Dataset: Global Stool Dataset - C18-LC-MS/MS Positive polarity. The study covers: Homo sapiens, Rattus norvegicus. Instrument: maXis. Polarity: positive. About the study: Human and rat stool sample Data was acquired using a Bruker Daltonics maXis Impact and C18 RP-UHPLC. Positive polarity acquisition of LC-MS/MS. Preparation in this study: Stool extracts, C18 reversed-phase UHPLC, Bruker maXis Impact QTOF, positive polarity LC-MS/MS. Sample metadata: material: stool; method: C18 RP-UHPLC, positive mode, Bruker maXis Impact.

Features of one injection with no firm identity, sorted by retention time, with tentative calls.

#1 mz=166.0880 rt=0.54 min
103.056,100 [C8H7+ loss of CH5NO2]; 120.082,96; 121.084,16; 104.058,16; 91.055,8 [C7H7+ loss of C2H5NO2];
102.047,6; 118.065,6 [C8H8N+ loss of CH4O2]; 93.070,5 [C7H9+ loss of C2H3NO2]; 119.073,5
Assignment: [M+H]+ of C9H11NO2; best candidate, uncertain: Phenylalanine, NC(Cc1ccccc1)C(=O)O. (p = 0.67).
Structure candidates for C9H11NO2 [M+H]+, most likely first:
  Phenylalanine, NC(Cc1ccccc1)C(=O)O, p=67%
  none of these, p=33%

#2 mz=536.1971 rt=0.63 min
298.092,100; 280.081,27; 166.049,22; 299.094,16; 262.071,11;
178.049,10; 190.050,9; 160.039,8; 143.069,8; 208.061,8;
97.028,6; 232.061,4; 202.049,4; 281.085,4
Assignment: Ranked ion formulas (unconfirmed): C26H34NO9S+, score 0.21. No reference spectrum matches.

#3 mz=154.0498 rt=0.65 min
108.044,100 [C6H6NO+ loss of CH2O2]; 136.038,63 [C7H6NO2+ loss of H2O]; 137.043,14; 133.055,13; 154.052,9 [C7H8NO3+ precursor];
152.104,8; 138.046,6; 109.077,6; 135.034,5; 137.081,5;
109.048,5; 118.086,5; 130.064,5; 132.068,5
Assignment: Likely formula C7H7NO3 ([M+H]+, ion C7H8NO3+). This scan alone may not settle the call. (p = 0.73)

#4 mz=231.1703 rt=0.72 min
116.071,100 [C5H10NO2+ loss of C6H13NO]; 170.059,36; 110.070,33; 159.090,31; 214.048,26;
132.081,23 [C9H10N+ loss of C2H13NO3]; 120.079,23; 117.060,17; 130.066,16; 118.087,14 [C5H12NO2+ loss of C6H11NO];
132.100,12; 131.068,11; 212.070,11; 184.075,11
Assignment: Ion formula probably C11H23N2O3+. This scan alone may not settle the call. (p = 0.72)

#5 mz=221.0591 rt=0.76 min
185.082,100 [C10H9N4+ loss of HCl]; 186.090,77; 120.080,49; 108.068,45; 134.060,34;
103.056,29 [C8H7+ loss of C2H3ClN4]; 221.058,24 [C10H10ClN4+ precursor]; 107.060,20 [C6H7N2+ loss of C4H3ClN2]; 204.087,20; 159.071,14;
135.030,14; 187.092,13; 158.070,11 [C9H8N3+ loss of CH2ClN]; 133.049,11
Assignment: Ion formula probably C10H10ClN4+. (p = 0.74).
Structure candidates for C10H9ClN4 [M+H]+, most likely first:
  4-N-(6-chloropyridazin-3-yl)benzene-1,4-diamine, Nc1ccc(Nc2ccc(Cl)nn2)cc1, p=11%
  Nc1ccc(Nc2nccc(Cl)n2)cc1 (in silico), p=5%
  none of these, p=84%

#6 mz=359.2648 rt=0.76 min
138.055,100 [C7H8NO2+]; 129.103,86 [C6H13N2O+]; 323.067,78; 144.064,71; 136.076,55 [C8H10NO+];
185.164,45 [C10H21N2O+ loss of C7H14N2O3]; 341.077,41; 197.164,37 [C11H21N2O+ loss of C6H14N2O3]; 116.070,35; 148.060,31 [C5H10NO4+];
216.032,25; 126.055,22 [C6H8NO2+]; 140.072,21 [C7H10NO2+]; 242.187,19 [C12H24N3O2+ loss of C5H11NO2]
Assignment: Ion formula probably C17H35N4O4+. This scan alone may not settle the call. (p = 0.74).
Structure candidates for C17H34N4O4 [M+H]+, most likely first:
  Lys-Val-Leu, CC(C)CC(NC(=O)C(NC(=O)C(N)CCCCN)C(C)C)C(=O)O, p=17%
  Val-Lys-Leu, CC(C)CC(NC(=O)C(CCCCN)NC(=O)C(N)C(C)C)C(=O)O, p=7%
  Lys-Val-Ile, CCC(C)C(NC(=O)C(NC(=O)C(N)CCCCN)C(C)C)C(=O)O, p=6%
  none of these, p=70%

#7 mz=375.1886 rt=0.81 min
199.072,100 [C8H11N2O4+ loss of C7H16N2O3]; 280.081,77; 262.070,75 [C8H12N3O7+ loss of C7H15N]; 216.097,73 [C8H14N3O4+ loss of C7H13NO3]; 197.129,65 [C10H17N2O2+ loss of C5H10N2O5];
157.060,62 [C6H9N2O3+]; 130.050,60 [C5H8NO3+]; 136.039,58 [C7H6NO2+]; 181.062,58 [C8H9N2O3+ loss of C7H18N2O4]; 166.049,52;
160.038,49; 102.055,48 [C4H8NO2+]; 244.058,48 [C8H10N3O6+ loss of C7H17NO]; 139.051,47 [C6H7N2O2+]
Assignment: Likely formula C15H26N4O7 ([M+H]+, ion C15H27N4O7+). This scan alone may not settle the call. (p = 0.89).
Structure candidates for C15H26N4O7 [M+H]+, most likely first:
  Asn-Glu-Leu, CC(C)CC(NC(=O)C(CCC(=O)O)NC(=O)C(N)CC(N)=O)C(=O)O, p=11%
  Asn-Glu-Ile, CCC(C)C(NC(=O)C(CCC(=O)O)NC(=O)C(N)CC(N)=O)C(=O)O, p=7%
  none of these, p=82%

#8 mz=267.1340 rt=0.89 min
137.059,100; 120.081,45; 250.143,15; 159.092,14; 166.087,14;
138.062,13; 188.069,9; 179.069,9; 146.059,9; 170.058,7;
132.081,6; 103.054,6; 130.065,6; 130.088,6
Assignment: Ranked ion formulas (unconfirmed): C13H19N2O4+, score 0.26. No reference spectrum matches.

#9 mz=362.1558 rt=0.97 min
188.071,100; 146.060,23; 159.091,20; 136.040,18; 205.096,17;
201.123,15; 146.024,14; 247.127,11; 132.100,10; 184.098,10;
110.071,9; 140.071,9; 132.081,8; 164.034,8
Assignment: Ranked ion formulas (unconfirmed): C18H24N3O3S+, score 0.44. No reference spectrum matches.

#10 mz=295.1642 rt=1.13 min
120.081,100; 136.062,30 [C4H10NO4+ loss of C11H13N]; 166.085,26 [C9H12NO2+ loss of C6H11NO2]; 228.181,13; 149.059,11 [C9H9O2+ loss of C6H14N2O2];
186.090,10 [C12H12NO+ loss of C3H11NO3]; 121.087,9; 157.107,9; 165.052,8; 103.054,8 [C8H7+ loss of C7H16N2O4];
102.055,8 [C4H8NO2+ loss of C11H15NO2]; 231.113,8 [C13H15N2O2+ loss of C2H8O2]; 256.178,7; 112.087,7
Assignment: Ion formula probably C15H23N2O4+. This scan alone may not settle the call. (p = 0.70)

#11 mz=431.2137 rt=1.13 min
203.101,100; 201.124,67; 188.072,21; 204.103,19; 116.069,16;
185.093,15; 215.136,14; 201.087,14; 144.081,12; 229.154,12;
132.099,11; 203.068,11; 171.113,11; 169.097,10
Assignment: Low-mass fragments fit 116.069 C5H10NO2+. Formula: undetermined. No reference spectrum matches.

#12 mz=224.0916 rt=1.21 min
135.030,100; 160.987,28; 160.077,18 [C10H10NO+ loss of CH2O2 + H2O]; 153.041,17; 178.998,17;
188.072,16 [C11H10NO2+ loss of 2 H2O]; 202.016,15; 136.035,13; 170.985,13; 132.080,12 [C9H10N+ loss of C2H4O4];
206.079,12; 120.079,9; 107.036,8; 147.046,8 [C9H7O2+ loss of C2H7NO2]
Assignment: Likely formula C11H13NO4 ([M+H]+, ion C11H14NO4+). (p = 0.89)

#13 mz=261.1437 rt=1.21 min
159.092,100 [C10H11N2+ loss of CH10O5]; 144.081,82 [C10H10N+ loss of CH11NO5]; 132.081,68 [C9H10N+ loss of C2H11NO5]; 170.061,63; 227.044,54;
245.055,53; 142.065,49 [C10H8N+ loss of CH13NO5]; 245.092,42; 130.066,41 [C9H8N+ loss of C2H13NO5]; 129.102,33 [C6H13N2O+ loss of C5H8O4];
198.116,32; 171.059,29; 118.067,28 [C8H8N+ loss of C3H13NO5]; 148.039,28 [C8H6NO2+ loss of C3H15NO3]
Assignment: Ion formula probably C11H21N2O5+. The call may need more than this one scan. (p = 0.63)

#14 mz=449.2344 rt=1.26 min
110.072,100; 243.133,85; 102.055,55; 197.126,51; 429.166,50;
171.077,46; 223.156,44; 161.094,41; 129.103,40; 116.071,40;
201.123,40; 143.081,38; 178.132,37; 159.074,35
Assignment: Low-mass fragments fit 116.071 C5H10NO2+, 102.055 C4H8NO2+. Formula: undetermined. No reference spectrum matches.

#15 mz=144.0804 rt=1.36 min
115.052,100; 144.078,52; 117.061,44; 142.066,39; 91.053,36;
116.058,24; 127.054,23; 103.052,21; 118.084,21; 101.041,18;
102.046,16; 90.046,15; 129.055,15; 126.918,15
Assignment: Ion formula C10H10N+; adduct and structure open. This scan alone may not settle the call.
